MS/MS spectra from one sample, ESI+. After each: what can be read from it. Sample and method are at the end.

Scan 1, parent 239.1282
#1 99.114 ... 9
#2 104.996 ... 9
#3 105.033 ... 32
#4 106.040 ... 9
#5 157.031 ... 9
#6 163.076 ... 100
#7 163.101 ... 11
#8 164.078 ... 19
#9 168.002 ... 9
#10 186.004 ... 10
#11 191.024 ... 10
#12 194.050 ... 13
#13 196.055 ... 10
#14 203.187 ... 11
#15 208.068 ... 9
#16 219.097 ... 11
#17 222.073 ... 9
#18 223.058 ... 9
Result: Likely formula C13H18O4 ([M+H]+, ion C13H19O4+). Confidence 0.73. It comes off at 52 s.

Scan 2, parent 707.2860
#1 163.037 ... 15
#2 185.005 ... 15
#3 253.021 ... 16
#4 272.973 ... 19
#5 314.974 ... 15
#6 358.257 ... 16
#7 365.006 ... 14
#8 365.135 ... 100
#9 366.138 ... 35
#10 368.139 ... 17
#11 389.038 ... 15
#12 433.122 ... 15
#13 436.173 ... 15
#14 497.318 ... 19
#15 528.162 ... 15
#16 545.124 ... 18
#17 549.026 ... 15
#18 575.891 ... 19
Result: No formula scored well. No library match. It comes off at 64 s.

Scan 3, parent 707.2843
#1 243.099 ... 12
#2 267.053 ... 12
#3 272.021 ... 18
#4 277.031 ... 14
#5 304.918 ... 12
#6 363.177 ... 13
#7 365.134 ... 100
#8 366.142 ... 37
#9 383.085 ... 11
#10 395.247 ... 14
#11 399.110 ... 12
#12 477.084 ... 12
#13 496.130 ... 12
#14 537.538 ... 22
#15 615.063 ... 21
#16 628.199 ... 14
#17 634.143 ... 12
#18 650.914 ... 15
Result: Best ion formula, uncertain: C40H44NaO10+. Another ion of the same compound would help confirm this. Confidence 0.63. It comes off at 69 s.

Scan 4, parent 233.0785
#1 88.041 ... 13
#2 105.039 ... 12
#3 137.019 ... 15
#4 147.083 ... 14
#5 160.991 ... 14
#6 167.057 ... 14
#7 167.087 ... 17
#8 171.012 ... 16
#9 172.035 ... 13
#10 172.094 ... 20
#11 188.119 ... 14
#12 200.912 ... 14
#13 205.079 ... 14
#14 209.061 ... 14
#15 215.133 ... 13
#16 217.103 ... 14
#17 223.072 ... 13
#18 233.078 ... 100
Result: Best ion formula, uncertain: C11H14NaO4+. Another ion of the same compound would help confirm this. Much of the strong signal is not assigned to this ion. It comes off at 54 s.

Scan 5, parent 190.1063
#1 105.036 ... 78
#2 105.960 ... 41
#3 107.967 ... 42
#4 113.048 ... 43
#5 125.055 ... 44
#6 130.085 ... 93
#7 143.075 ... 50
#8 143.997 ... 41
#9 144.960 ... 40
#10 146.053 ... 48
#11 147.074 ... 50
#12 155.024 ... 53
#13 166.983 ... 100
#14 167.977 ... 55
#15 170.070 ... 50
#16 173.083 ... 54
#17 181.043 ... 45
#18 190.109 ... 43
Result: Losses from the precursor: C2H4O2 to 130.085. Best ion formula, uncertain: C8H16NO4+. A better scan would help confirm this. Much of the strong signal is not assigned to this ion. It comes off at 78 s.

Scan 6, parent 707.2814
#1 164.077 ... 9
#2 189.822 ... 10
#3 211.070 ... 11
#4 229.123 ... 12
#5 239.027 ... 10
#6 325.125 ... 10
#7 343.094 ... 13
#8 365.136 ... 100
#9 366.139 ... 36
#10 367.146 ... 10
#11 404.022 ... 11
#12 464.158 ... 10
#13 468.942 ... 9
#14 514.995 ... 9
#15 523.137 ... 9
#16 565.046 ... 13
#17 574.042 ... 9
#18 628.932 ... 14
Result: Best ion formula, uncertain: C40H44NaO10+. Another ion of the same compound would help confirm this. Confidence 0.62. It comes off at 71 s.

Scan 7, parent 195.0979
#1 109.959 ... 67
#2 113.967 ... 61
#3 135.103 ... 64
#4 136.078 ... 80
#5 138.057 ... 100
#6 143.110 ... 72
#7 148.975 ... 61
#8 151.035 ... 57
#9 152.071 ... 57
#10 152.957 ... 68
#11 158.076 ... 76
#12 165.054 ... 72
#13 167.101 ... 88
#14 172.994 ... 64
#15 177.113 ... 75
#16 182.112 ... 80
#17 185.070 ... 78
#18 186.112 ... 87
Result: Best ion formula, uncertain: C9H16NaO3+. Another ion of the same compound would help confirm this. Much of the strong signal is not assigned to this ion. It comes off at 70 s.

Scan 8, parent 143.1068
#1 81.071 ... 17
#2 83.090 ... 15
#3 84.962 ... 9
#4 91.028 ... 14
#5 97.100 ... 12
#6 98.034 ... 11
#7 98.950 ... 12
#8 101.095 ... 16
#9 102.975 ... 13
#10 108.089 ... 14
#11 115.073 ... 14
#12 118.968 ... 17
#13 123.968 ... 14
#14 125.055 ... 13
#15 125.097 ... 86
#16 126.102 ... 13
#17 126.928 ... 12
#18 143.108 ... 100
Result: Losses from the precursor: H2O to 125.097, C2H2O to 101.095. Likely formula C8H14O2 ([M+H]+, ion C8H15O2+). It comes off at 58 s.

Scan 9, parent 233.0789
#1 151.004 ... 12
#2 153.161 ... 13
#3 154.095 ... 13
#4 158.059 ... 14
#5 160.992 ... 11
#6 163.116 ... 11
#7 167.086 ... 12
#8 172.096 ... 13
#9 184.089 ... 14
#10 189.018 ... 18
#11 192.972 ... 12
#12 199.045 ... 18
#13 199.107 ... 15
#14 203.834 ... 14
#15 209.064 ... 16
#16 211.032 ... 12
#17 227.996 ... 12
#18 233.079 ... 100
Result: Composition C11H14NaO4+; not identified further. Another ion of the same compound would help confirm this. Much of the strong signal is not assigned to this ion. It comes off at 55 s.

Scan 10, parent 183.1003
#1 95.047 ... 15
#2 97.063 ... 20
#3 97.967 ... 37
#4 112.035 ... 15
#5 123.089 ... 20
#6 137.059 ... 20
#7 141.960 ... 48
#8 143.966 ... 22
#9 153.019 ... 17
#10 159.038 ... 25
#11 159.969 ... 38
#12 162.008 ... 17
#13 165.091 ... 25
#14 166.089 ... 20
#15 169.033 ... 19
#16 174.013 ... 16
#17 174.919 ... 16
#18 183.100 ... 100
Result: Losses from the precursor: H2O to 165.091, C2H6O to 137.059. No formula scored well. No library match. It comes off at 57 s.

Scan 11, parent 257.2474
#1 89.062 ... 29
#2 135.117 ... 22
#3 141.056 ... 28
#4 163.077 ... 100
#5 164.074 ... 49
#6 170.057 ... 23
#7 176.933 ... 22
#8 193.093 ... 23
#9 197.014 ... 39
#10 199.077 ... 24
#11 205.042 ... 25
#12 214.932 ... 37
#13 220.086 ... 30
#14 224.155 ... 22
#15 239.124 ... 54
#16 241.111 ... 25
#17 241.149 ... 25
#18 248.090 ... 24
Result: No formula scored well. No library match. It comes off at 64 s.

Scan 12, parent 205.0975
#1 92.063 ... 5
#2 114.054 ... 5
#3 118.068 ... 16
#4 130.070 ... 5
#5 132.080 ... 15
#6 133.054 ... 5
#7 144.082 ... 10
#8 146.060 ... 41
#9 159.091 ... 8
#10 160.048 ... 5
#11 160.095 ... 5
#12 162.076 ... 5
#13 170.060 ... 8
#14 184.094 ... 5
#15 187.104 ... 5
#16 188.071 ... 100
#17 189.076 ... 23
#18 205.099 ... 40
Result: Losses from the precursor: NH3 to 188.071. Likely Tryptophan, NC(Cc1c[nH]c2ccccc12)C(=O)O or a close isomer (C11H12N2O2, [M+H]+). Class: Indoles and derivatives. Confidence 0.79. It comes off at 48 s.
Candidates for C11H12N2O2 [M+H]+, with the chance of each: 40% Tryptophan, NC(Cc1c[nH]c2ccccc12)C(=O)O; 60% not listed

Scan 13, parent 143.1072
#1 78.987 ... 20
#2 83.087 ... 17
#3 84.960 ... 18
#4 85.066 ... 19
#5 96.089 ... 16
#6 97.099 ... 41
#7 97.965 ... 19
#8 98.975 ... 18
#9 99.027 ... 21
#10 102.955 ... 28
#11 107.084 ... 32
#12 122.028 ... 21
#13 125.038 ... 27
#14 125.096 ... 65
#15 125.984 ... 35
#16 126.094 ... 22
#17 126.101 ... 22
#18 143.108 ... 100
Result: Losses from the precursor: H2O to 125.096, C2H4O2 to 83.087. Composition C8H15O2+; not identified further. Much of the strong signal is not assigned to this ion. It comes off at 57 s.

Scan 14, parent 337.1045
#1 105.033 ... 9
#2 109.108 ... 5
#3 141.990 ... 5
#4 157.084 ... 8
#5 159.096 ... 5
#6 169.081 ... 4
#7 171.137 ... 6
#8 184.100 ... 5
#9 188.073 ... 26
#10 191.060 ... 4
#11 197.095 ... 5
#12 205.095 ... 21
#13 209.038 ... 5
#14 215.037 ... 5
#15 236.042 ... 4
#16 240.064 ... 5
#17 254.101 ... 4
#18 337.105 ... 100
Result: Best ion formula, uncertain: C18H18NaO5+. Another ion of the same compound would help confirm this. It comes off at 81 s.

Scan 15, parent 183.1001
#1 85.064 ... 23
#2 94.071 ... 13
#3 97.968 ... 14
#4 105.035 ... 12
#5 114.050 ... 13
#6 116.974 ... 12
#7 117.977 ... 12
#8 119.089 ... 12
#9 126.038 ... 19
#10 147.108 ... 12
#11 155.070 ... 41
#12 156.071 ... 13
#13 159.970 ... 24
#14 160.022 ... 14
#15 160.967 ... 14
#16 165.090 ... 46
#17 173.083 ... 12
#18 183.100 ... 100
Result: Losses from the precursor: H2O to 165.090. Best ion formula, uncertain: C8H16NaO3+. Much of the strong signal is not assigned to this ion. It comes off at 54 s.

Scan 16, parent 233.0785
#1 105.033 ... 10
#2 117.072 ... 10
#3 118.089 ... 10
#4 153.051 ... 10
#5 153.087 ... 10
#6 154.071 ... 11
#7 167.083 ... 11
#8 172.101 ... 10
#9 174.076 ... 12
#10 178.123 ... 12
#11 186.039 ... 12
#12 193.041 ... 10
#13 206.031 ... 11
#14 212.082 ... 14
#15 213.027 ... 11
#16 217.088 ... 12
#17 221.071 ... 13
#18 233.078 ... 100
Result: Best ion formula, uncertain: C11H14NaO4+. Another ion of the same compound would help confirm this. Much of the strong signal is not assigned to this ion. It comes off at 57 s.

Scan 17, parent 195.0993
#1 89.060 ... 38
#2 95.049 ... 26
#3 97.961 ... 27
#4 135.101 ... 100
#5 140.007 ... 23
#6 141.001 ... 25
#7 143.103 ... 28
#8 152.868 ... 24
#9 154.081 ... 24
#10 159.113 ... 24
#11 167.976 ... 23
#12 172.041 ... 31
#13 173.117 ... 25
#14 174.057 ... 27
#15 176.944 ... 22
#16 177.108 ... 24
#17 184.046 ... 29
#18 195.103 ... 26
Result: Best ion formula, uncertain: C9H16NaO3+. Another ion of the same compound would help confirm this. Much of the strong signal is not assigned to this ion. It comes off at 74 s.

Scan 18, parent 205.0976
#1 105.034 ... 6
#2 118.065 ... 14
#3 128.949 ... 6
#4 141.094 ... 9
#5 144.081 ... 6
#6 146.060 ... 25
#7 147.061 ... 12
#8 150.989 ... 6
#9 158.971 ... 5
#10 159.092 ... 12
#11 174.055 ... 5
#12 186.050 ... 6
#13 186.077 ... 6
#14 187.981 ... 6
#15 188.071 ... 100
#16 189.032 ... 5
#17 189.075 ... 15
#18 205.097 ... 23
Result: Losses from the precursor: NH3 to 188.071, CH2O2 to 159.092. Likely formula C11H12N2O2 ([M+H]+, ion C11H13N2O2+). Confidence 0.90. It comes off at 51 s.
Candidates for C11H12N2O2 [M+H]+, with the chance of each: 24% Tryptophan, NC(Cc1c[nH]c2ccccc12)C(=O)O; 76% not listed

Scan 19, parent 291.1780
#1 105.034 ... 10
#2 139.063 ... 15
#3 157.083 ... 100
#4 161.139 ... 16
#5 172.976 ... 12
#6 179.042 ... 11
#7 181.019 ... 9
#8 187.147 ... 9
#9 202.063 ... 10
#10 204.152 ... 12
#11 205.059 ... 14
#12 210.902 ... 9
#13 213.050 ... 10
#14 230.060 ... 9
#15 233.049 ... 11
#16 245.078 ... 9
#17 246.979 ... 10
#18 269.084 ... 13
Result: Best ion formula, uncertain: C12H28NaO6+. Another ion of the same compound would help confirm this. It comes off at 64 s.

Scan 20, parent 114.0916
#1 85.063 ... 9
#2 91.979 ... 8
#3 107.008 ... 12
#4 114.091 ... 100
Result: Best ion formula, uncertain: C6H12NO+. It comes off at 58 s.

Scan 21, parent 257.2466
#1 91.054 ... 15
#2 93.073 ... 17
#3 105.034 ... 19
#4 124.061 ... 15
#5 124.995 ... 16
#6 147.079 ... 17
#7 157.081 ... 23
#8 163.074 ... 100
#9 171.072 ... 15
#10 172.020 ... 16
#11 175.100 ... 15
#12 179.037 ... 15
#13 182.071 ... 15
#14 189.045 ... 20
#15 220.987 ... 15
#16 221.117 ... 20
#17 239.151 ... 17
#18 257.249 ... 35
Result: Best ion formula, uncertain: C16H33O2+. A better scan would help confirm this. Much of the strong signal is not assigned to this ion. It comes off at 66 s.

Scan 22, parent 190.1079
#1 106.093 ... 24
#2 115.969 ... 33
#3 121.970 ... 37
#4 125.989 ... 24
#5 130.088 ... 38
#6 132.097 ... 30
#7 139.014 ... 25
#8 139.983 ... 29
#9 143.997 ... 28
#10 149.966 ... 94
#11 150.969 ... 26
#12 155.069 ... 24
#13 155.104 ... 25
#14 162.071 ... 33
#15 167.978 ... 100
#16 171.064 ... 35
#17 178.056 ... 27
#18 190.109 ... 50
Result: Best ion formula, uncertain: C8H16NO4+. A better scan would help confirm this. Much of the strong signal is not assigned to this ion. It comes off at 67 s.

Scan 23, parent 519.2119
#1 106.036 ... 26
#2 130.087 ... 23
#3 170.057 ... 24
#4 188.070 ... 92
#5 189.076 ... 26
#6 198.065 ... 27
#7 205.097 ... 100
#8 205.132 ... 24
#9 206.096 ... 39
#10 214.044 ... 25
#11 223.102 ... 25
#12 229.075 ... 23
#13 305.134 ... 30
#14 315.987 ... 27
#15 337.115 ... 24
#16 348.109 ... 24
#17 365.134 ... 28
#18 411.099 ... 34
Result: Low-mass fragments fit 130.087 C6H12NO2+. No formula scored well. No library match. It comes off at 71 s.

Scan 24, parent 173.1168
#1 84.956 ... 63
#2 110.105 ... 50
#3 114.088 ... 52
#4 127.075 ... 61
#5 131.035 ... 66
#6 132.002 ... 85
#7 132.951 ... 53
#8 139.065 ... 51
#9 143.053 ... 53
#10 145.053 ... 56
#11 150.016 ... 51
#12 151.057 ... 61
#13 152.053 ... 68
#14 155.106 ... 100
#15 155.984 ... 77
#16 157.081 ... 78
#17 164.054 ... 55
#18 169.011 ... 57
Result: Losses from the precursor: H2O to 155.106, C2H6O to 127.075. Best ion formula, uncertain: C9H17O3+. Much of the strong signal is not assigned to this ion. It comes off at 77 s.

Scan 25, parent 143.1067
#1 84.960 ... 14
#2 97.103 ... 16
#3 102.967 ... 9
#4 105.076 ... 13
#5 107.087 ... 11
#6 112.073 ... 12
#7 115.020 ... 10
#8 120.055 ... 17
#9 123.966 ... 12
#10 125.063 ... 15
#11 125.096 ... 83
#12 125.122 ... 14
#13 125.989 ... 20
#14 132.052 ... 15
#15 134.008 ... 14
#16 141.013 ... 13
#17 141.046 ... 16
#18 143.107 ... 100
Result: Losses from the precursor: H2O to 125.096. Composition C8H15O2+; not identified further. It comes off at 55 s.

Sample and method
Sample origin: Homo sapiens
Acquired on: maXis (Bruker Daltonics maXis series)
Preparation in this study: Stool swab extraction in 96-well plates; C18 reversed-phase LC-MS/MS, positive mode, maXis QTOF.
Material: human stool
Title: High/Low Biomass Swab/Extraction Study - C18-LC-MS/MS - Positive polarity
